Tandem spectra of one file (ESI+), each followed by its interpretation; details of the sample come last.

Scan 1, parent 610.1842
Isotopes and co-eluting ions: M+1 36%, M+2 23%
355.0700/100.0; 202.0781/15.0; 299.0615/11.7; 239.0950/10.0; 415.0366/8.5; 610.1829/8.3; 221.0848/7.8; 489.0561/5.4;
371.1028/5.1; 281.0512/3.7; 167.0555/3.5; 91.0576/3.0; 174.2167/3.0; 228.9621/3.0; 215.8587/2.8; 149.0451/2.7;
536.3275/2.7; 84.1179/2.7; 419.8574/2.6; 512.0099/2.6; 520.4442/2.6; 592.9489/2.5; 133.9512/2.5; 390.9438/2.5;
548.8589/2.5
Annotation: Reads as siloxane background ion. (p = 0.95). Eluted at 22.9 min. Collision energy 23.

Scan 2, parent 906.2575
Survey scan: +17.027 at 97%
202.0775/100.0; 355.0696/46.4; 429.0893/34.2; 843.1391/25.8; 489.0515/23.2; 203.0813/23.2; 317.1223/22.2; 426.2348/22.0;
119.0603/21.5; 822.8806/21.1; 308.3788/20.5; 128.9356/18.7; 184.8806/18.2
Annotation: Reads as siloxane background ion. This scan alone may not settle the call. (p = 0.93). Eluted at 22.9 min. Collision energy 23.

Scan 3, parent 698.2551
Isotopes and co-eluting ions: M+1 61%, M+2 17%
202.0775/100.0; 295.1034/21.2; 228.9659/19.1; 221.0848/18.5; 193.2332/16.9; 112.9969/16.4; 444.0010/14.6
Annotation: Reads as siloxane background ion. This scan alone may not settle the call. (p = 0.93). Eluted at 22.9 min. Collision energy 23.

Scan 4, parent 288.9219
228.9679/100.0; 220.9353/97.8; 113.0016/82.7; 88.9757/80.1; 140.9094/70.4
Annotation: Reads as inorganic or metal-containing ion. (p = 0.65). Eluted at 22.9 min. Collision energy 23.

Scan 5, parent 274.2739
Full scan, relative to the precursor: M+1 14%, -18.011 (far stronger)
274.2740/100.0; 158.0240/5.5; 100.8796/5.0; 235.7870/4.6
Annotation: Tentative composition C16H36NO2+. Eluted at 22.9 min. Collision energy 23.

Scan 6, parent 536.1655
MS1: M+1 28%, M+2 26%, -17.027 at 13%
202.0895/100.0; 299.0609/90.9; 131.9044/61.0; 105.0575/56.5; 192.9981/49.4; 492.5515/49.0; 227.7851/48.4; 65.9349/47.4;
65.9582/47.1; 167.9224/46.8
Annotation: Reads as siloxane background ion. This scan alone may not settle the call. (p = 0.93). Eluted at 23.0 min. Collision energy 23.

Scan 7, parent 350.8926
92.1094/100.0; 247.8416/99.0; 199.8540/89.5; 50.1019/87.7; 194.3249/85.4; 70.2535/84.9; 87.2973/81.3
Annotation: Reads as inorganic or metal-containing ion. This scan alone may not settle the call. (p = 0.78). Eluted at 23.0 min. Collision energy 23.

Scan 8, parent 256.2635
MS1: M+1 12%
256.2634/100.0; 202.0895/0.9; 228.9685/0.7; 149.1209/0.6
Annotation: Tentative composition C16H34NO+. Eluted at 23.0 min. Collision energy 23.

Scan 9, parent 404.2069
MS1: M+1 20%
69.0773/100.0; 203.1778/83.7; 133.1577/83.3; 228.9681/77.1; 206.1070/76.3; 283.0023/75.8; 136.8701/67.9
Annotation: Tentative composition C22H30NO6+. This scan alone may not settle the call. Much of the strong signal is not assigned to this ion. Eluted at 23.1 min. Collision energy 23.

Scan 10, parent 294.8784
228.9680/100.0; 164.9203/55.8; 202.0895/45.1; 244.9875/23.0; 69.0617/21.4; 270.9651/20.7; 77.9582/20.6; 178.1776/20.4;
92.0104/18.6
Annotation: Reads as inorganic or metal-containing ion. (p = 0.65) The spectrum may be mixed. Eluted at 23.1 min. Collision energy 23.

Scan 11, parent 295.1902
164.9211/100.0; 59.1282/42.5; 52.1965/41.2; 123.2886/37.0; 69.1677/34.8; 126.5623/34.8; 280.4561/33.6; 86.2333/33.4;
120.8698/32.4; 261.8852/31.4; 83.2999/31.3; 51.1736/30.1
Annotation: Tentative composition C17H27O4+. Much of the strong signal is not assigned to this ion. The spectrum may be mixed. Eluted at 23.1 min. Collision energy 23.

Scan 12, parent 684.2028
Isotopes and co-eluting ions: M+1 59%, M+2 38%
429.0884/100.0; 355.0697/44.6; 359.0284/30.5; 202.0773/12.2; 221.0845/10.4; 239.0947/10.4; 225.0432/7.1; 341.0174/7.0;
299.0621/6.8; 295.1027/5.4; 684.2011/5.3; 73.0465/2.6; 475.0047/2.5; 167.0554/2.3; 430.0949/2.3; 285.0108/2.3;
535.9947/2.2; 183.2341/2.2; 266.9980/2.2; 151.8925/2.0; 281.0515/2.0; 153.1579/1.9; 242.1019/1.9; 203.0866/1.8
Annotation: Reads as siloxane background ion. (p = 0.95). Eluted at 23.2 min. Collision energy 23.

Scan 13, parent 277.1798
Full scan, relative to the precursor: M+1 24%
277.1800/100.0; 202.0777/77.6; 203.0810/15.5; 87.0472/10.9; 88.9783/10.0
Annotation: Tentative composition C17H25O3+. This scan alone may not settle the call. Much of the strong signal is not assigned to this ion. Eluted at 23.2 min. Collision energy 23.

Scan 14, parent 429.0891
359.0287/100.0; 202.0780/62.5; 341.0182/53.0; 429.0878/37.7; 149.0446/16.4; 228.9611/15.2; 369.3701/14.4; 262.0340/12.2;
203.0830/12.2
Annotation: Reads as siloxane background ion. (p = 0.95). Eluted at 23.2 min. Collision energy 23.

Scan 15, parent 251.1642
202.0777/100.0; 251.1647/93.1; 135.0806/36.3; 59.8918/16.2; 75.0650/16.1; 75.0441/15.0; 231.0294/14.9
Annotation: Tentative composition C15H23O3+. This scan alone may not settle the call. Eluted at 23.2 min. Collision energy 23.

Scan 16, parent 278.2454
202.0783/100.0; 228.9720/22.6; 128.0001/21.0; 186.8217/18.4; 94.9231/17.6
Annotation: Tentative composition C16H33NNaO+. This ion alone may not settle the call. Much of the strong signal is not assigned to this ion. The spectrum may be mixed. Eluted at 23.2 min. Collision energy 23.

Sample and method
Organism or sample type: Homo sapiens
Instrument: Thermo Orbitrap Exploris 240
Preparation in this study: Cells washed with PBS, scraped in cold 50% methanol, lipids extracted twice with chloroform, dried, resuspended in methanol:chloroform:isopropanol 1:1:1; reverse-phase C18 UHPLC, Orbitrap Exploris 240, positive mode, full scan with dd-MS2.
Time: 48 hours post infection
Strain: HFF-hTERT fibroblasts
Material: cultured fibroblast cells
Treatment: HCMV infection (TB40/E-GFP)
Study: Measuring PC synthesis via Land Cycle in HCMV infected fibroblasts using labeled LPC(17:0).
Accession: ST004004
